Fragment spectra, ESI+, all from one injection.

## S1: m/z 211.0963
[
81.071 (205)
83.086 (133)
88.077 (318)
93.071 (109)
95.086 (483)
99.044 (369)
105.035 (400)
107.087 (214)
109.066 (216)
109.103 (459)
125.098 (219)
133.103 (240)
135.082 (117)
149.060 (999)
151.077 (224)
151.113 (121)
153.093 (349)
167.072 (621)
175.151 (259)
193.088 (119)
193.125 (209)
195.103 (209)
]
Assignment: Ion C11H15O4+, likely [M+H]+ of C11H14O4; structure open. Retention 12 s.

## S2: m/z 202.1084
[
114.056 (43)
120.057 (36)
161.082 (999) "C8H9N4+"
162.088 (83)
169.051 (44)
179.092 (404)
202.111 (123)
]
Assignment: Composition C10H12N5+; not identified further. A better scan would help confirm this. Retention 12 s.

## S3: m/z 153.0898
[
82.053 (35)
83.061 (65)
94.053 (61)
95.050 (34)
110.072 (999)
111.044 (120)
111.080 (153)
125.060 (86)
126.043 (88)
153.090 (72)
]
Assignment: Ion C9H13O2+, likely [M+H]+ of C9H12O2; structure open. Retention 15 s.

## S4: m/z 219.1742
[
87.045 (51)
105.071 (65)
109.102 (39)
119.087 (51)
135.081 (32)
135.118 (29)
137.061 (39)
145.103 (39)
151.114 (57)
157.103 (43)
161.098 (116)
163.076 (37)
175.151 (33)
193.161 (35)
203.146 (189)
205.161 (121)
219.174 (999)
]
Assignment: Composition C15H23O+; not identified further. Retention 15 s.

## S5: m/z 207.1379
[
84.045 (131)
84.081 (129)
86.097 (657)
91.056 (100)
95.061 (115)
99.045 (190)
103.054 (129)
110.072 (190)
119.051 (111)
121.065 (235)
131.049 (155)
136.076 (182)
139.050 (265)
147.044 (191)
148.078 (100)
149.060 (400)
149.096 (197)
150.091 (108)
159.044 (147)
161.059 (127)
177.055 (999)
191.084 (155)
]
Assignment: Low-mass fragments fit 149.096 C10H13O+, 121.065 C8H9O+, 103.054 C8H7+, 99.045 C5H7O2+, 86.097 C5H12N+, 84.081 C5H10N+. Often a marker: 86.097 (leucine or isoleucine immonium); isomers are possible. Retention 31 s.

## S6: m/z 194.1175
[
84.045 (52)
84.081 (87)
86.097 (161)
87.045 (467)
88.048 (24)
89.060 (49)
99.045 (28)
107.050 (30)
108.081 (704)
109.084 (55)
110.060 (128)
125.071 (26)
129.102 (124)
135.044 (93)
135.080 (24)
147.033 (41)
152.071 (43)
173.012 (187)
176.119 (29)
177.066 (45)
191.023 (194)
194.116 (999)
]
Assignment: Tentative formulas, best first: C11H16NO2+ 0.82. Top candidate: [M+H]+ of C11H15NO2. Assuming C11H16NO2+: assigned ions: 152.071 C8H10NO2+, 135.044 C8H7O2+, 110.060 C6H8NO+, 108.081 C7H10N+, 107.050 C7H7O+, 87.045 C4H7O2+, 86.097 C5H12N+, 84.081 C5H10N+, 84.045 C4H6NO+. Neutral losses: C3H9N to 135.044. Retention 32 s.

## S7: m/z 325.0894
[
104.107 (89)
136.076 (83)
150.066 (53)
165.055 (35)
182.081 (78)
184.073 (106) "C9H12O4+•"
192.077 (999)
193.080 (236)
194.056 (32)
194.104 (99)
325.089 (767) "precursor"
]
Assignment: Ion formula probably C13H18NaO8+. A better scan would help confirm this. Retention 33 s.

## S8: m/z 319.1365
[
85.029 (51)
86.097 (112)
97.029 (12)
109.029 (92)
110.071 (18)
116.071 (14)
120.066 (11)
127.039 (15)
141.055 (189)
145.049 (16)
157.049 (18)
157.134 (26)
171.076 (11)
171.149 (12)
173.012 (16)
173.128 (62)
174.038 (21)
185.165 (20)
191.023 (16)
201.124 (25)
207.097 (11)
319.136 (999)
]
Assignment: Reads as magnesium adduct ion (MgC14H24O5Na+). Retention 33 s.

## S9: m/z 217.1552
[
85.029 (48) "C4H5O2+"
86.061 (123) "C4H8NO+"
86.097 (828) "C5H12N+"
87.056 (62) "C3H7N2O+"
95.050 (54) "C6H7O+"
97.065 (57) "C6H9O+"
99.044 (250) "C5H7O2+"
116.071 (68) "C5H10NO2+"
118.086 (120) "C5H12NO2+"
128.107 (84) "C7H14NO+"
132.102 (972) "C6H14NO2+"
133.017 (94)
136.076 (43) "C8H10NO+"
139.076 (48) "C8H11O2+"
140.107 (67) "C8H14NO+"
151.028 (73)
171.149 (51) "C9H19N2O+"
172.039 (73)
173.128 (999) "C8H17N2O2+"
191.059 (101)
201.123 (110) "C9H17N2O3+"
217.155 (129) "precursor"
]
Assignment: Ion formula probably C10H21N2O3+. A better scan would help confirm this. Retention 34 s.

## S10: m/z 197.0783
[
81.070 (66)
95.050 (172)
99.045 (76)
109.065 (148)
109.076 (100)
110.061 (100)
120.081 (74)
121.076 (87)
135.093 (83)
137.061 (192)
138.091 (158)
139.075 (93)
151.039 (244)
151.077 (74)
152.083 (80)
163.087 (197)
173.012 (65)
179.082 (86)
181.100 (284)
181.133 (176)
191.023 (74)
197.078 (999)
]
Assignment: Low-mass fragments fit 121.076 C7H9N2+, 120.081 C8H10N+, 99.045 C5H7O2+, 81.070 C6H9+. Often a marker: 120.081 (phenylalanine immonium); isomers are possible. Retention 34 s.

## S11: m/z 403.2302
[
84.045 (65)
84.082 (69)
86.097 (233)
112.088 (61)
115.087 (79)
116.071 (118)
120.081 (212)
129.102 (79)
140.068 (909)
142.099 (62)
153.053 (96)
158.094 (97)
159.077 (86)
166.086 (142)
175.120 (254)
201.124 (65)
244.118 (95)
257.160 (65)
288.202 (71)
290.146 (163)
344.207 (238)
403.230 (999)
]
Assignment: Low-mass fragments fit 159.077 C6H11N2O3+, 120.081 C8H10N+, 116.071 C5H10NO2+, 115.087 C5H11N2O+, 86.097 C5H12N+, 84.082 C5H10N+, 84.045 C4H6NO+. Often a marker: 120.081 (phenylalanine immonium), 86.097 (leucine or isoleucine immonium); isomers are possible. Retention 34 s.

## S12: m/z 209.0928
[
121.040 (78) "C6H5N2O+"
191.081 (999) "C10H11N2O2+"
192.085 (134)
192.102 (30)
209.092 (122) "precursor"
]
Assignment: Ion formula probably C10H13N2O3+. Retention 34 s.

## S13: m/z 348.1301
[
86.097 (305) "C5H12N+"
118.087 (95) "C5H12NO2+"
120.081 (304) "C8H10N+"
140.069 (72) "C5H8N4O+•"
148.061 (99) "C5H10NO4+"
166.086 (236) "C9H12NO2+"
173.128 (267)
176.081 (108) "C9H10N3O+"
188.082 (106) "C10H10N3O+"
201.123 (168)
203.095 (80) "C12H13NO2+•"
203.110 (55)
214.061 (129) "C11H8N3O2+"
216.088 (499) "C10H10N5O+"
217.093 (60)
231.100 (76) "C12H13N3O2+•"
235.093 (86)
259.083 (102) "C12H11N4O3+"
277.093 (82) "C12H13N4O4+"
303.108 (583) "C14H15N4O4+"
304.111 (124)
348.130 (999) "precursor"
]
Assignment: [M+H]+ of C15H17N5O5; best candidate, uncertain: Kinetin Riboside, OCC1OC(n2cnc3c(NCc4ccco4)ncnc32)C(O)C1O. Retention 35 s.
Structure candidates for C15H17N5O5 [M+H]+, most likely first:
Kinetin Riboside, OCC1OC(n2cnc3c(NCc4ccco4)ncnc32)C(O)C1O, p=0.53
not listed, p=0.47

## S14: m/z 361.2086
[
84.045 (76) "C4H6NO+"
86.097 (999) "C5H12N+"
87.100 (52)
102.055 (55) "C4H8NO2+"
120.066 (177) "C4H10NO3+"
120.081 (136) "C8H10N+"
129.102 (70) "C6H13N2O+"
131.118 (163) "C6H15N2O+"
148.061 (66) "C5H10NO4+"
166.086 (120) "C9H12NO2+"
187.144 (168) "C9H19N2O2+"
196.147 (73)
197.129 (89) "C10H17N2O2+"
201.123 (213) "C9H17N2O3+"
213.087 (60) "C9H13N2O4+"
215.139 (162) "C10H19N2O3+"
225.123 (94) "C11H17N2O3+"
230.114 (124) "C9H16N3O4+"
231.097 (90) "C9H15N2O5+"
242.150 (213) "C11H20N3O3+"
249.107 (85) "C9H17N2O6+"
343.198 (65) "C15H27N4O5+"
]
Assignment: [M+H]+ of C15H28N4O6; a weak lead is Leu-Gln-Thr, CC(C)CC(N)C(=O)NC(CCC(N)=O)C(=O)NC(C(=O)O)C(C)O or something close to it. Retention 35 s.
Structure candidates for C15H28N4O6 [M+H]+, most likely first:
Leu-Gln-Thr, CC(C)CC(N)C(=O)NC(CCC(N)=O)C(=O)NC(C(=O)O)C(C)O, p=0.33
Leu-Thr-Gln, CC(C)CC(N)C(=O)NC(C(=O)NC(CCC(N)=O)C(=O)O)C(C)O, p=0.05
Ile-Gln-Thr, CCC(C)C(N)C(=O)NC(CCC(N)=O)C(=O)NC(C(=O)O)C(C)O, p=0.05
not listed, p=0.57

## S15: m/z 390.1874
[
84.045 (136) "C4H6NO+"
86.097 (339) "C5H12N+"
102.055 (120) "C4H8NO2+"
116.071 (72) "C5H10NO2+"
120.081 (281) "C8H10N+"
129.066 (57) "C5H9N2O2+"
129.102 (30)
130.050 (71) "C5H8NO3+"
148.060 (254) "C5H10NO4+"
149.023 (999) "C8H5O3+"
150.027 (41)
152.057 (40)
166.086 (290) "C9H12NO2+"
167.034 (101) "C8H7O4+"
197.128 (169) "C10H17N2O2+"
215.139 (277) "C10H19N2O3+"
216.142 (42)
225.123 (37)
227.102 (123) "C10H15N2O4+"
243.134 (105) "C11H19N2O4+"
259.097 (47) "C15H15O4+"
]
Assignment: [M+H]+ of C16H27N3O8; a weak lead is Leu-Glu-Glu, CC(C)CC(N)C(=O)NC(CCC(=O)O)C(=O)NC(CCC(=O)O)C(=O)O or something close to it. Retention 36 s.
Structure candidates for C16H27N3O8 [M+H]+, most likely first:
Leu-Glu-Glu, CC(C)CC(N)C(=O)NC(CCC(=O)O)C(=O)NC(CCC(=O)O)C(=O)O, p=0.12
not listed, p=0.88

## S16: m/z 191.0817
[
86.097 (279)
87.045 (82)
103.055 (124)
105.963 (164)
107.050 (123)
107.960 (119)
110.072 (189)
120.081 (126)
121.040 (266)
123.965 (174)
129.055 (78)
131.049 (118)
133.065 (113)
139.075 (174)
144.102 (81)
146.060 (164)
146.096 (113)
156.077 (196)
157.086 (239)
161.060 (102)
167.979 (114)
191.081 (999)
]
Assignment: Ion formula probably C10H11N2O2+. The call may need more than this one scan. Retention 36 s.

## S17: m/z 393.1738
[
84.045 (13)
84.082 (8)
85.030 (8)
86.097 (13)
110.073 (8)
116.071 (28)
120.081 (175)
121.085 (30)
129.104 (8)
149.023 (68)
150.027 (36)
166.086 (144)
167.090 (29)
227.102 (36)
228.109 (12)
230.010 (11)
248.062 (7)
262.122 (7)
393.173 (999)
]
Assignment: Low-mass fragments fit 120.081 C8H10N+, 116.071 C5H10NO2+, 86.097 C5H12N+, 84.045 C4H6NO+. Often a marker: 120.081 (phenylalanine immonium); isomers are possible. Retention 36 s.

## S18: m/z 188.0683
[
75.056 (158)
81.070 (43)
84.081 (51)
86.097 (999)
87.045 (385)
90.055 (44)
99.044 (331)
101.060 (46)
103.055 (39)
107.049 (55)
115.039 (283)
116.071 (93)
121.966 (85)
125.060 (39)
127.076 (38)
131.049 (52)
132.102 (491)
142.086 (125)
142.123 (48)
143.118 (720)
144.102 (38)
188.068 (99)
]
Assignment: Ion formula probably C9H11NNaO2+. The call may need more than this one scan. Much of the strong signal is not assigned to this ion. Retention 36 s.

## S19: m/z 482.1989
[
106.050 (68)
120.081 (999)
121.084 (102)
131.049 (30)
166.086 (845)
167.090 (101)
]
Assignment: Tentative formulas, best first: C18H32N3O12+ 0.14. Low-mass fragments fit 120.081 C8H10N+, 106.050 C3H8NO3+. Often a marker: 120.081 (phenylalanine immonium); isomers are possible. Retention 37 s.

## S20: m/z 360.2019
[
86.097 (322)
89.060 (314) "C4H9O2+"
120.081 (999)
121.084 (96)
131.118 (43)
133.086 (191) "C6H13O3+"
149.060 (36)
151.096 (32)
166.086 (949) "C9H12NO2+"
167.090 (114)
177.112 (39)
187.144 (42)
195.123 (655) "C8H19O5+"
196.126 (69)
201.123 (66)
215.139 (59)
230.114 (33)
231.097 (39)
242.150 (63)
]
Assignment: Ion formula probably C17H30NO7+. A better scan would help confirm this. Retention 37 s.

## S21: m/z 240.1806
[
89.060 (427) "C4H9O2+"
107.071 (43) "C4H11O3+ (piece *OCCOCCO)"
133.086 (269)
151.096 (48) "C6H15O4+ (piece *OCCOCCOCCO)"
177.112 (63) "C8H17O4+"
195.123 (999) "C8H19O5+"
196.126 (104)
]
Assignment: [M+NH4]+ of C10H22O5, probably 3,6,9,12-Tetraoxatetradecan-1-ol, CCOCCOCCOCCOCCO. Retention 37 s.
Structure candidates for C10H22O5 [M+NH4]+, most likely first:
3,6,9,12-Tetraoxatetradecan-1-ol, CCOCCOCCOCCOCCO, p=0.73
not listed, p=0.27

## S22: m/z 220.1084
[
82.066 (186) "C5H8N+"
83.061 (32)
86.097 (282)
87.100 (35)
90.055 (48) "C3H8NO2+"
94.066 (207) "C6H8N+"
95.061 (681) "C5H7N2+"
96.064 (38)
130.065 (44) "C9H8N+"
132.081 (97) "C9H10N+"
132.102 (391)
133.106 (66)
158.060 (85) "C10H8NO+"
159.092 (41) "C10H11N2+"
173.129 (223)
174.132 (54)
175.087 (296) "C10H11N2O+"
176.118 (999) "C10H14N3+"
177.122 (128)
201.123 (39)
220.110 (36) "precursor"
]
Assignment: Ion C11H14N3O2+, likely [M+H]+ of C11H13N3O2; structure open. Retention 38 s.

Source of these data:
Listed for the study as a whole: Homo sapiens, environmental samples
Mass spectrometer: Orbitrap (Q-Exactive)
Study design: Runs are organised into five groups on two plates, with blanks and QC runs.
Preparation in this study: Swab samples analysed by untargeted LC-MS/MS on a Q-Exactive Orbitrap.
Sample metadata: material: swab
MassIVE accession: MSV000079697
